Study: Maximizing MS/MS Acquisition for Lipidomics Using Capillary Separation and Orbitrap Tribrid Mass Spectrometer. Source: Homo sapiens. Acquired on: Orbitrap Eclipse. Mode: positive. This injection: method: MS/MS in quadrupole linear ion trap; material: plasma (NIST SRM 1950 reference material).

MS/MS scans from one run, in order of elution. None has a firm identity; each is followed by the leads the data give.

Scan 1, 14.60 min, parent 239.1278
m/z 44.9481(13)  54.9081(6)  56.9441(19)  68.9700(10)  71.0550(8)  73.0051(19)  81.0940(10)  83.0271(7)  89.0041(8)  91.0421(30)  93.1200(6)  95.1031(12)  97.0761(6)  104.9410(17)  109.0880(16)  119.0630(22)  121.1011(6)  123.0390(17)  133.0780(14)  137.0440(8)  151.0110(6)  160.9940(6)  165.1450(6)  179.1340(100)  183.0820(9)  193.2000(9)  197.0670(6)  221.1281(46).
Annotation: Unassigned.

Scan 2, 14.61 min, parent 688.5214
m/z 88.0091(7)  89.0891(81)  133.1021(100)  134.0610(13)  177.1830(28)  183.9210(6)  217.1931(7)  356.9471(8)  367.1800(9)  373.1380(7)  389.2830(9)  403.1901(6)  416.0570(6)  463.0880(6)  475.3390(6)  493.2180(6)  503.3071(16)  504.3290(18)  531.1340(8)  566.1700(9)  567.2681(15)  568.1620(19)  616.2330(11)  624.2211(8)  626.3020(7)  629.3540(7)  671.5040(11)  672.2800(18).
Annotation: Ion formula probably C34H74NO12+. A better scan would help confirm this. Much of the strong signal is not assigned to this ion.

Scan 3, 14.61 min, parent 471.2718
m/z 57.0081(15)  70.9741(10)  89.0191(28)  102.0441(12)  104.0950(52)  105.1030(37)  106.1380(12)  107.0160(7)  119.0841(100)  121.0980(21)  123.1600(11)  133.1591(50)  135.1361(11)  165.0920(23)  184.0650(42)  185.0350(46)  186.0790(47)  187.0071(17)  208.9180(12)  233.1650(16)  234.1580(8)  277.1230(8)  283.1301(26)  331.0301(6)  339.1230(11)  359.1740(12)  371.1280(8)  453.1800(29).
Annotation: Ion formula probably C26H40NaO6+.

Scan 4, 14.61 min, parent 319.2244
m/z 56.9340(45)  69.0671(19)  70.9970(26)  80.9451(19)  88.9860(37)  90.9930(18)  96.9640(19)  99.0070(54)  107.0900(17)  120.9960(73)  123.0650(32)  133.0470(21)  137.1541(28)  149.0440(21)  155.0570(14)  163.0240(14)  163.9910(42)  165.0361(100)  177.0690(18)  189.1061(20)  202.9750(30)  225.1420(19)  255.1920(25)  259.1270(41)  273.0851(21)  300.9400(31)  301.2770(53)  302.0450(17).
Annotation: No confident match or formula.

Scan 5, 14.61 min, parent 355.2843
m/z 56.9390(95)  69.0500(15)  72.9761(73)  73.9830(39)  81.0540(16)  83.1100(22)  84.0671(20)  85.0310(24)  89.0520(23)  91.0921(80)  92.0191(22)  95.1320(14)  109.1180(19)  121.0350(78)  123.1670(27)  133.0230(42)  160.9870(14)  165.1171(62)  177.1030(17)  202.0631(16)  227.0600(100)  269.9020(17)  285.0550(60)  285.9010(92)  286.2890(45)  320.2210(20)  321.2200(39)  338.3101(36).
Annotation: Ion formula probably C21H39O4+. Much of the strong signal is not assigned to this ion.

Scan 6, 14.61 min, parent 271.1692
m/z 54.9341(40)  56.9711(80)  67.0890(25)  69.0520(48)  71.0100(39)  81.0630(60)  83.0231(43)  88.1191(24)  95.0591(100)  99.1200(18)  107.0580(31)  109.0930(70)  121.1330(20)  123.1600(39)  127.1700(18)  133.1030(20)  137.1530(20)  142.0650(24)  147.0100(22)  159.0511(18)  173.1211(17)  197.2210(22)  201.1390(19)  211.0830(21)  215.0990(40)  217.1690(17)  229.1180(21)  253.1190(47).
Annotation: Unknown.

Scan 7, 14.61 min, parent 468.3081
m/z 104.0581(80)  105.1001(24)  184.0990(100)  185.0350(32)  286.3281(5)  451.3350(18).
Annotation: Ion formula C22H47NO7P+; adduct and structure open. A better scan would help confirm this. Much of the strong signal is not assigned to this ion.

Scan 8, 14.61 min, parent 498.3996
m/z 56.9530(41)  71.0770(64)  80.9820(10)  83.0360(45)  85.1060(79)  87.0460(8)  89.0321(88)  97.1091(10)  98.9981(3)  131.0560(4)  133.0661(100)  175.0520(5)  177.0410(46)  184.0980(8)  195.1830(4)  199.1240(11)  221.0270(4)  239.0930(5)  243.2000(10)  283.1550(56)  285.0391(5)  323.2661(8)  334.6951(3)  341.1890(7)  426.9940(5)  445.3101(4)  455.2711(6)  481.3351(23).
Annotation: Ion formula C25H56NO8+; adduct and structure open. A better scan would help confirm this. Much of the strong signal is not assigned to this ion.
